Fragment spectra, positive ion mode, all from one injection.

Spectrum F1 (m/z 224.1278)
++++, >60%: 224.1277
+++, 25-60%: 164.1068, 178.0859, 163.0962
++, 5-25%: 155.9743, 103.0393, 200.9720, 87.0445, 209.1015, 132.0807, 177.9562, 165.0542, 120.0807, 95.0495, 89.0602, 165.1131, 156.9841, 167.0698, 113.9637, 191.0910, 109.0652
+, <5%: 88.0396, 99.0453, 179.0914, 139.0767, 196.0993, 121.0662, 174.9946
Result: Ion formula probably C12H18NO3+. Estimated probability 0.78. Eluted at 39 s.
Peak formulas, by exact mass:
- 87.0445: C4H7O2+
- 88.0396: C3H6NO2+
- 95.0495: C6H7O+
- 103.0393: C4H7O3+
- 109.0652: C7H9O+
- 120.0807: C8H10N+
- 132.0807: C9H10N+ loss of C3H8O3
- 164.1068: C10H14NO+ loss of C2H4O2
- 165.0542: C9H9O3+ loss of C3H9N
- 167.0698: C9H11O3+ loss of C3H7N
- 178.0859: C10H12NO2+ loss of C2H6O
- 224.1277: precursor

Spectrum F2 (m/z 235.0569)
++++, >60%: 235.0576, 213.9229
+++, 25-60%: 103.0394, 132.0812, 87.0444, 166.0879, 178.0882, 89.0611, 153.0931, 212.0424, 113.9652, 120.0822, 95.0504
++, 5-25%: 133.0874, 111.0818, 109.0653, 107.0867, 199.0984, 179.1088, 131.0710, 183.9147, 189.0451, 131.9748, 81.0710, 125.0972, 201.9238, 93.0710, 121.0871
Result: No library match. Formula: undetermined. Fragments with one fitting formula: 131.0710 C6H11O3+, 109.0653 C7H9O+, 103.0394 C4H7O3+, 87.0444 C4H7O2+. Eluted at 62 s.

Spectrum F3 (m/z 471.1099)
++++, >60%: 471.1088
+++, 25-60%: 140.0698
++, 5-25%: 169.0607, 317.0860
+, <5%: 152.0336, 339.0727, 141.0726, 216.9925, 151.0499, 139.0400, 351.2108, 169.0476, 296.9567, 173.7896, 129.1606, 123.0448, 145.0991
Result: Ion formula C18H24NaO13+; adduct and structure open. Another ion of the same compound would help confirm this. Eluted at 66 s.

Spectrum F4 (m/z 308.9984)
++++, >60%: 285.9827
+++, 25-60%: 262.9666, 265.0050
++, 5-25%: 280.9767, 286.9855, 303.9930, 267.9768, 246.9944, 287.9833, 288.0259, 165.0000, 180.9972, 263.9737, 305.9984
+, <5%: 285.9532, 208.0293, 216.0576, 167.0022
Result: Reads as iron adduct ion (FeC11H13N2O3S+). Estimated probability 0.74. Eluted at 67 s.

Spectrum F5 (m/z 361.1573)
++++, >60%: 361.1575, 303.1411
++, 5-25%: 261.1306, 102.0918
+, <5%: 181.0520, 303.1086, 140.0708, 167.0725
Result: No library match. Candidate ion formulas, none certain: C19H25N2O3S+ (68% of fragment height). Fragments with one fitting formula: 102.0918 C5H12NO+. Eluted at 68 s.

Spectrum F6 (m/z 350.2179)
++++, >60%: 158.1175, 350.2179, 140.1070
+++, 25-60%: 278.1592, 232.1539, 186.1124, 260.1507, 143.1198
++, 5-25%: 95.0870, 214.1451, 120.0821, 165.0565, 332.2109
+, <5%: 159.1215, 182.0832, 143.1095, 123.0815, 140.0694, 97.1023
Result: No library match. Candidate ion formulas, none certain: C16H32NO7+ (57% of fragment height). Assuming C16H32NO7+: fragment formulas: 278.1592 C12H24NO6+, 260.1507 C12H22NO5+, 232.1539 C11H22NO4+, 186.1124 C9H16NO3+, 158.1175 C8H16NO2+, 140.1070 C8H14NO+, 123.0815 C8H11O+, 97.1023 C7H13+. Eluted at 74 s.

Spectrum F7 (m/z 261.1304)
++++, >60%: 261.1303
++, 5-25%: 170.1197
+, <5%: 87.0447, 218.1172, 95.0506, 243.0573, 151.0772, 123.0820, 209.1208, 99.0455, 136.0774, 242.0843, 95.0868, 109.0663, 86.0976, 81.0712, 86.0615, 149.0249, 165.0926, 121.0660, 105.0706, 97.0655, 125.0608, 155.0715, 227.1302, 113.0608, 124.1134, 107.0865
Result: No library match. Formula: undetermined. Fragments with one fitting formula: 105.0706 C8H9+, 97.0655 C6H9O+. Eluted at 92 s.

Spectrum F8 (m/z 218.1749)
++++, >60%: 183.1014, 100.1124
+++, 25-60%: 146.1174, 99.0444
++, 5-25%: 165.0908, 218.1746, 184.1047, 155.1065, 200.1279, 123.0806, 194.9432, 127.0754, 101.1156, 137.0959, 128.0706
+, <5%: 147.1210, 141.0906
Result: C11H24NO3+; most likely C11H23NO3 as [M+H]+. No structure assigned. Estimated probability 0.96. Eluted at 92 s.
Peak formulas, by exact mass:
- 99.0444: C5H7O2+
- 100.1124: C6H14N+
- 123.0806: C8H11O+ loss of C3H13NO2
- 137.0959: C9H13O+ loss of C2H11NO2
- 141.0906: C8H13O2+ loss of C3H11NO
- 146.1174: C7H16NO2+ loss of C4H8O
- 155.1065: C9H15O2+ loss of C2H9NO
- 218.1746: precursor

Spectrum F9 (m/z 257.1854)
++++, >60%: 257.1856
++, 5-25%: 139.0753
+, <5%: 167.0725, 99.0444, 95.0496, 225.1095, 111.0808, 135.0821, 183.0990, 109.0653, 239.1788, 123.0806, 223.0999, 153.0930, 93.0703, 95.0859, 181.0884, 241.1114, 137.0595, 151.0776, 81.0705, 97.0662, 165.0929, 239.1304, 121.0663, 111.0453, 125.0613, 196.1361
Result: Ion formula probably C13H25N2O3+. Another ion of the same compound would help confirm this. Eluted at 100 s.

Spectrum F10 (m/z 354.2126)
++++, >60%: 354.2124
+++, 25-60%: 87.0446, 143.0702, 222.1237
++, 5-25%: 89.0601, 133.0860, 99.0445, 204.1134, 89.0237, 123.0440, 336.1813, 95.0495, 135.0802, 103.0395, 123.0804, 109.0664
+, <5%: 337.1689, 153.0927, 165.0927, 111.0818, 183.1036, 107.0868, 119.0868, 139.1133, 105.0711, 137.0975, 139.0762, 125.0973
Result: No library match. Formula: undetermined. Fragments with one fitting formula: 139.0762 C8H11O2+, 103.0395 C4H7O3+, 99.0445 C5H7O2+, 95.0495 C6H7O+, 89.0601 C4H9O2+, 89.0237 C3H5O3+, 87.0446 C4H7O2+. Eluted at 136 s.

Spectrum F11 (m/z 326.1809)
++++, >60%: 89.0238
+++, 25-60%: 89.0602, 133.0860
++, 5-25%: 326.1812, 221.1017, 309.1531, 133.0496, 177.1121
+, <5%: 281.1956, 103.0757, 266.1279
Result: [M+NH4]+ of C13H24O8, probably 1,3,6,9,12,15,18-heptaoxacycloicosan-2-one, O=C1OCCOCCOCCOCCOCCOCCO1. Estimated probability 0.71. Eluted at 137 s.
Peak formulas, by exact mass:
- 89.0238: C3H5O3+
- 89.0602: C4H9O2+
- 103.0757: C5H11O2+
- 133.0496: C5H9O4+
- 177.1121: C8H17O4+
- 221.1017: C9H17O6+
- 326.1812: precursor
Chance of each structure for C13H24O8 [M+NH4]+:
- 1,3,6,9,12,15,18-heptaoxacycloicosan-2-one, O=C1OCCOCCOCCOCCOCCOCCO1 0.71
- none of these 0.29

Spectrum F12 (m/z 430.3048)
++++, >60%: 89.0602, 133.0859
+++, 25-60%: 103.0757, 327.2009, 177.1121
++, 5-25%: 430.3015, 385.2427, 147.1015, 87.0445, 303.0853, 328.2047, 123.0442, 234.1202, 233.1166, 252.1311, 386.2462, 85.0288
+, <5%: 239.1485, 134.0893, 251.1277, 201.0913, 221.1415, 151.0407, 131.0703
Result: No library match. Formula: undetermined. Fragments with one fitting formula: 123.0442 C7H7O2+, 103.0757 C5H11O2+, 89.0602 C4H9O2+, 87.0445 C4H7O2+, 85.0288 C4H5O2+. Eluted at 140 s.

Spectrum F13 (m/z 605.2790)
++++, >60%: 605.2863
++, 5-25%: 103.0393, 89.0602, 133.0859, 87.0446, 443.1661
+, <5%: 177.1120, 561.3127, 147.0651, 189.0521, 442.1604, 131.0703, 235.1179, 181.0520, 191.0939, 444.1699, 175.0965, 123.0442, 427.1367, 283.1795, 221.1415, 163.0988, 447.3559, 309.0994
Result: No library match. Formula: undetermined. Fragments with one fitting formula: 123.0442 C7H7O2+, 103.0393 C4H7O3+, 89.0602 C4H9O2+, 87.0446 C4H7O2+. Eluted at 149 s.

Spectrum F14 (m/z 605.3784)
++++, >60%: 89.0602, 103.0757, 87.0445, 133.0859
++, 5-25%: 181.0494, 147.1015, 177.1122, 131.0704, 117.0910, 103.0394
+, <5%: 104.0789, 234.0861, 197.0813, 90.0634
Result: Ion formula probably C33H53N2O8+. Estimated probability 0.51. Eluted at 166 s.
Peak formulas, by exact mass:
- 87.0445: C4H7O2+
- 103.0394: C4H7O3+
- 103.0757: C5H11O2+
- 117.0910: C6H13O2+
- 131.0704: C6H11O3+
- 147.1015: C7H15O3+
- 181.0494: C9H9O4+
- 197.0813: C10H13O4+

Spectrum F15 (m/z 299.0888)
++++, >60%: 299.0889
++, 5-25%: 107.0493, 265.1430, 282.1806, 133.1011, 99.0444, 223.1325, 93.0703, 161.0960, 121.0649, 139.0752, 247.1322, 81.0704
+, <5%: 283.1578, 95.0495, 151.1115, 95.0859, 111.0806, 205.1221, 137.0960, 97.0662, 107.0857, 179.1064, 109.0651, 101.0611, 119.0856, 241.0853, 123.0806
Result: C15H16NaO5+; most likely C15H16O5 as [M+Na]+. No structure assigned. Estimated probability 0.77. Eluted at 183 s.
Peak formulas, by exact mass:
- 81.0704: C6H9+
- 93.0703: C7H9+
- 95.0495: C6H7O+
- 95.0859: C7H11+
- 99.0444: C5H7O2+
- 107.0493: C7H7O+
- 107.0857: C8H11+
- 109.0651: C7H9O+
- 111.0806: C7H11O+
- 119.0856: C9H11+
- 121.0649: C8H9O+
- 123.0806: C8H11O+
- 137.0960: C9H13O+
- 139.0752: C8H11O2+
- 161.0960: C11H13O+
- 179.1064: C11H15O2+
- 241.0853: C15H13O3+ loss of H3NaO2
- 299.0889: precursor

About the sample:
Listed for the study as a whole: Homo sapiens, environmental samples
Mass spectrometer: Orbitrap (Q-Exactive)
Study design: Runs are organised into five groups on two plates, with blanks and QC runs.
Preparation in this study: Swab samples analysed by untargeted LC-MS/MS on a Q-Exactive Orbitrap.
This injection: material: swab
Repository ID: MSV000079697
